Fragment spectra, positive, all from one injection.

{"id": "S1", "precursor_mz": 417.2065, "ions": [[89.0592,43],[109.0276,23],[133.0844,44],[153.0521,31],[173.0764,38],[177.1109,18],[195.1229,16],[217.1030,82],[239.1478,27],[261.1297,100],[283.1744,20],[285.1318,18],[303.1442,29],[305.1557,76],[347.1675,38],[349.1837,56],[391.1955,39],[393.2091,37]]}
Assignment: Fragments with one fitting formula: 89.0592 C4H9O2+. Often a marker: 89.0592 (polyethylene glycol unit); isomers are possible. No confident formula. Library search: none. RT 3.0 min.

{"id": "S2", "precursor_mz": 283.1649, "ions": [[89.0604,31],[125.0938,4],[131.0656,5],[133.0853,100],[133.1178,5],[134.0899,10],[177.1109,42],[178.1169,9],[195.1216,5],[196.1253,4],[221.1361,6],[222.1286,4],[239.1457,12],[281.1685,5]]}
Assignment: Fragments with one fitting formula: 89.0604 C4H9O2+. Often a marker: 89.0604 (polyethylene glycol unit); isomers are possible. Candidate ion formulas, none certain: C12H28O5P+ 0.13. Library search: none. RT 2.1 min.

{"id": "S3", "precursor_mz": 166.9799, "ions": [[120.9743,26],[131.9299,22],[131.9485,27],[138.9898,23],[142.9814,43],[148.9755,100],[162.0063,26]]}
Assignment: Reads as inorganic or metal-containing ion. Confidence 0.80. RT 1.1 min.

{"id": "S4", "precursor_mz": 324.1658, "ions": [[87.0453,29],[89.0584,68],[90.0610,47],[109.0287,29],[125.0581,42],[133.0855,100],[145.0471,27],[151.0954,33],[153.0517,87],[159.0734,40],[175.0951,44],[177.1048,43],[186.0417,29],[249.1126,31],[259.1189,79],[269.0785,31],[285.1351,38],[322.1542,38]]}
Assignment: Fragments with one fitting formula: 89.0584 C4H9O2+, 87.0453 C4H7O2+. Often a marker: 89.0584 (polyethylene glycol unit); isomers are possible. No confident formula. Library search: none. RT 2.9 min.

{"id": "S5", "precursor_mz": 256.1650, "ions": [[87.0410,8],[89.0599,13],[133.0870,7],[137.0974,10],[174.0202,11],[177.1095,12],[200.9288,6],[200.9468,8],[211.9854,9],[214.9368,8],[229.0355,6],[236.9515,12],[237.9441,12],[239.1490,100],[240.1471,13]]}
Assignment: Tentative composition C12H22N3O3+. This ion alone may not settle the call. Much of the strong signal is not assigned to this ion. RT 1.6 min.

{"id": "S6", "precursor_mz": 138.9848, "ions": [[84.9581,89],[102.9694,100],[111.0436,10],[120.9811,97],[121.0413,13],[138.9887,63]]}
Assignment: Reads as inorganic or metal-containing ion. This scan alone may not settle the call. Confidence 0.61. RT 1.6 min.

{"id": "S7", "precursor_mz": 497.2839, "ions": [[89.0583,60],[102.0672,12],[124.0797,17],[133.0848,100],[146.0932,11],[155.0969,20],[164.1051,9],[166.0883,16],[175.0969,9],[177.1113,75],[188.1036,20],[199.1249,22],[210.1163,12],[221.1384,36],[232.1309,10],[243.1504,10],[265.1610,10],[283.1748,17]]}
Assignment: Fragments with one fitting formula: 89.0583 C4H9O2+. Often a marker: 89.0583 (polyethylene glycol unit); isomers are possible. No confident formula. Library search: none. RT 3.8 min.

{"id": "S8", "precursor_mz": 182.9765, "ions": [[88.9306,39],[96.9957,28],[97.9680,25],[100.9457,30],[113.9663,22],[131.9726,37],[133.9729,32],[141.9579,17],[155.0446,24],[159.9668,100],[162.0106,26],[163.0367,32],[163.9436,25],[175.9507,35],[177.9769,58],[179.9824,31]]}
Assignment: Reads as inorganic or metal-containing ion. This scan alone may not settle the call. Confidence 0.73. RT 1.2 min.

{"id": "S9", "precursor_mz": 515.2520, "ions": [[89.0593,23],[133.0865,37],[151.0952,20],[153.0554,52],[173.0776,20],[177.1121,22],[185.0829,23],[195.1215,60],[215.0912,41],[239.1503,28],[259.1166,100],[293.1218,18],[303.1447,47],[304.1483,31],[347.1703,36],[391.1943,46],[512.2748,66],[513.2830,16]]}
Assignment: Fragments with one fitting formula: 89.0593 C4H9O2+. Often a marker: 89.0593 (polyethylene glycol unit); isomers are possible. No confident formula. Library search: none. RT 2.6 min.

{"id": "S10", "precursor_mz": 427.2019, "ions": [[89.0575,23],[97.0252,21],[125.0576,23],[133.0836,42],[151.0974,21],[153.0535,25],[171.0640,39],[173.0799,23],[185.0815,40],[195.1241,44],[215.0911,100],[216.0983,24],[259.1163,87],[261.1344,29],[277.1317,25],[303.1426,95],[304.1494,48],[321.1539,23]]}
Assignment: No confident formula. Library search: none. RT 2.3 min.

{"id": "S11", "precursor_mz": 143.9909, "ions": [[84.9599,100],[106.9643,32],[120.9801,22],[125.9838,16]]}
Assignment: Reads as inorganic or metal-containing ion. This scan alone may not settle the call. Confidence 0.77. RT 1.7 min.

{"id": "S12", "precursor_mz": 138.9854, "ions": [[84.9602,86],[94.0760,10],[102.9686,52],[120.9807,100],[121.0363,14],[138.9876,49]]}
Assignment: Reads as inorganic or metal-containing ion. This scan alone may not settle the call. Confidence 0.78. RT 0.9 min.

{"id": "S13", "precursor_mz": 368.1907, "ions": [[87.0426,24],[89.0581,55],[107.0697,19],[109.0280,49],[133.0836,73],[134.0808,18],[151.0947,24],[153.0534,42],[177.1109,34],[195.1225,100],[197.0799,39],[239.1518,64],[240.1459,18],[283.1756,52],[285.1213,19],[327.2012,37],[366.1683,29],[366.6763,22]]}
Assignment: Fragments with one fitting formula: 134.0808 C5H12NO3+, 107.0697 C4H11O3+, 89.0581 C4H9O2+, 87.0426 C4H7O2+. Often a marker: 89.0581 (polyethylene glycol unit); isomers are possible. No confident formula. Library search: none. RT 2.9 min.

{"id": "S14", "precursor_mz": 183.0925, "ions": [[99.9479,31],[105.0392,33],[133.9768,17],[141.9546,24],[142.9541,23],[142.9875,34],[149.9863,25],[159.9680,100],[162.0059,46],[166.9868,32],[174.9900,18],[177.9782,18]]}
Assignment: Reads as inorganic or metal-containing ion. This scan alone may not settle the call. Confidence 0.78. RT 1.4 min.

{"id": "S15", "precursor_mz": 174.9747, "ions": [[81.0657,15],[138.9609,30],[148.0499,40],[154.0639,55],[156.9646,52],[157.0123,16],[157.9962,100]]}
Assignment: Reads as inorganic or metal-containing ion. This scan alone may not settle the call. Confidence 0.71. RT 1.8 min.

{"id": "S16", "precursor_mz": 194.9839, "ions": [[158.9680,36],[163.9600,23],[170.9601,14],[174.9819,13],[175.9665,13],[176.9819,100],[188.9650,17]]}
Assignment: Reads as inorganic or metal-containing ion. This scan alone may not settle the call. Confidence 0.76. RT 1.6 min.

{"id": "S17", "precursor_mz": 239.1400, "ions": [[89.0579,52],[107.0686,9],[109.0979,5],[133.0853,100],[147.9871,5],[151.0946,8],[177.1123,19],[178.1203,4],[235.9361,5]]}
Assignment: Fragments with one fitting formula: 107.0686 C4H11O3+, 89.0579 C4H9O2+. Often a marker: 89.0579 (polyethylene glycol unit); isomers are possible. Candidate ion formulas, none certain: C10H24O4P+ 0.33; C12H19N2O3+ 0.23. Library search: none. RT 1.8 min.

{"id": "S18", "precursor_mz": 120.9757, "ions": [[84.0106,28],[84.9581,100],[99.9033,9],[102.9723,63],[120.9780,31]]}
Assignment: Reads as inorganic or metal-containing ion. This scan alone may not settle the call. Confidence 0.78. RT 1.6 min.

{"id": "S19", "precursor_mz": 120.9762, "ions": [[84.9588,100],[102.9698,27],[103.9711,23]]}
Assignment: Reads as inorganic or metal-containing ion. This scan alone may not settle the call. Confidence 0.77. RT 1.0 min.

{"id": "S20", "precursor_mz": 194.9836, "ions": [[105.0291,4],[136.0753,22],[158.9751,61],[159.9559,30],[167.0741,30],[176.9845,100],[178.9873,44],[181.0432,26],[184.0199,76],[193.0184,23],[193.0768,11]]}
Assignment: Reads as inorganic or metal-containing ion. This scan alone may not settle the call. Confidence 0.77. RT 2.0 min.

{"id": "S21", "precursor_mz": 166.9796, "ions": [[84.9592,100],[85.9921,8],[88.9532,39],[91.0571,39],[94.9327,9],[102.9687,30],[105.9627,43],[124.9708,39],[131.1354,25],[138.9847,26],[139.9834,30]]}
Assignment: Reads as inorganic or metal-containing ion. This scan alone may not settle the call. Confidence 0.74. RT 1.9 min.

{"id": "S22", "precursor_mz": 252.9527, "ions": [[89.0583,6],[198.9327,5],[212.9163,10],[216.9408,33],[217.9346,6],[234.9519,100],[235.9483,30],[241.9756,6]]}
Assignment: Reads as inorganic or metal-containing ion. Confidence 0.80. RT 1.5 min.

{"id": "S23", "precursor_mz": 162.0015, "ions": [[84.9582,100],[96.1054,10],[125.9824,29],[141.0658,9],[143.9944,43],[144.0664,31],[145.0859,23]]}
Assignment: Reads as inorganic or metal-containing ion. This scan alone may not settle the call. Confidence 0.78. RT 1.9 min.

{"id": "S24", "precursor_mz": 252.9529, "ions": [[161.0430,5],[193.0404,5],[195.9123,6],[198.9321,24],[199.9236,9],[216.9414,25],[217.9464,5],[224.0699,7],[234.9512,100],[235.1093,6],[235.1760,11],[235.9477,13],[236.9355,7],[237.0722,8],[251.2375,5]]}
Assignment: Reads as inorganic or metal-containing ion. Confidence 0.80. RT 1.0 min.

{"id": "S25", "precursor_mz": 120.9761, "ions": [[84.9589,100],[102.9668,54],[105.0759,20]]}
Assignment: Reads as inorganic or metal-containing ion. This scan alone may not settle the call. Confidence 0.77. RT 4.0 min.

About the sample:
Species: Homo sapiens
Instrument: maXis
Study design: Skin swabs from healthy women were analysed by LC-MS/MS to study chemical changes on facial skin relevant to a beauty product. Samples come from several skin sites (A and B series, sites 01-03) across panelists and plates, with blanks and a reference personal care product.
Material: facial skin swab
Method: C18 reverse phase, ESI positive, maXis
Clinical group: healthy
Extract: ethanol-water 1:1
Data set: Shiseido skin samples
Keywords: skin, beauty products
Repository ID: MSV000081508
